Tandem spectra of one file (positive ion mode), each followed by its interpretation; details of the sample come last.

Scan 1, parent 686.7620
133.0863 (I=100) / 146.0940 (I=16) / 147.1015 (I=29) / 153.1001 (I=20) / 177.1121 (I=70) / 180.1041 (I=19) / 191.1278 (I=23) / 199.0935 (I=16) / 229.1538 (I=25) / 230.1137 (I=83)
Low-mass fragments fit 147.1015 C7H15O3+, 133.0863 C6H13O3+. Commonly read as 133.0863 (polyethylene glycol unit), though other structures fit. No formula scored well. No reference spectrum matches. Retention 7.0 min.

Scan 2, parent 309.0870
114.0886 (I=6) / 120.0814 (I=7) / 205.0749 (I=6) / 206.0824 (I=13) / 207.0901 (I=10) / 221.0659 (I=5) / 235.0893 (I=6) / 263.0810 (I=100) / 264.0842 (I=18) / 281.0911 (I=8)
C17H13N2O4+; most likely C17H12N2O4 as [M+H]+. No structure assigned. A better scan would help confirm this. Retention 6.3 min.
Candidates for C17H12N2O4 [M+H]+, with the chance of each: Flazin, O=C(O)c1cc2c([nH]c3ccccc32)c(-c2ccc(CO)o2)n1: 0.34 | none of these: 0.66
Peak formulas, by exact mass: 205.0749: C14H9N2+ (loss of C3H4O4) | 263.0810: C16H11N2O2+ (loss of CH2O2) | 281.0911: C16H13N2O3+ (loss of CO)

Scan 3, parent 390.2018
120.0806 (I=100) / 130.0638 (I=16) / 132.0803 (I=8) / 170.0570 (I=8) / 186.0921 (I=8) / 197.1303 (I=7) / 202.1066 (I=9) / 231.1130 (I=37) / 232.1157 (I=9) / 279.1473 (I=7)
Ion formula probably C20H28N3O5+. Retention 6.0 min.
Peak formulas, by exact mass: 120.0806: C8H10N+ | 132.0803: C9H10N+ | 186.0921: C12H12NO+ | 202.1066: C9H16NO4+ (loss of C11H12N2O) | 231.1130: C13H15N2O2+ (loss of C7H13NO3)

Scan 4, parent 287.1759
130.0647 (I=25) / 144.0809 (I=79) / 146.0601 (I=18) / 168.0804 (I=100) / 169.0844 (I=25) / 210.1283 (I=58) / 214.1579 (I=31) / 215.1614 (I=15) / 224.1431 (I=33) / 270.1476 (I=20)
[M+H]+ of C17H22N2O2; a weak lead is CCCCCC1NC(C(=O)O)Cc2c1[nH]c1ccccc21 or something close to it. Retention 5.6 min.
Candidates for C17H22N2O2 [M+H]+, with the chance of each: CCCCCC1NC(C(=O)O)Cc2c1[nH]c1ccccc21: 0.39 | none of these: 0.61
Peak formulas, by exact mass: 130.0647: C9H8N+ (loss of C8H15NO2) | 144.0809: C10H10N+ (loss of C7H13NO2) | 146.0601: C9H8NO+ (loss of C8H15NO) | 168.0804: C12H10N+ (loss of C5H13NO2) | 210.1283: C15H16N+ (loss of C2H7NO2) | 214.1579: C15H20N+ (loss of C2H3NO2) | 224.1431: C16H18N+ (loss of CH5NO2)

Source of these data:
Organism: Cutibacterium acnes
MS platform: maXis
Study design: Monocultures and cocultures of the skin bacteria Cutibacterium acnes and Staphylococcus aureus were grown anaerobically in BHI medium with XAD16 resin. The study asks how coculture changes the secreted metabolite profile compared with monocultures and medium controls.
Sample metadata: strain: KPA171202; medium: BHI with XAD16; treatment: monoculture; setting: anaerobic; material: culture XAD16 extract; extract: methanol-water (4:1); method: C18 reversed phase, maXis Q-TOF, ESI positive
Project: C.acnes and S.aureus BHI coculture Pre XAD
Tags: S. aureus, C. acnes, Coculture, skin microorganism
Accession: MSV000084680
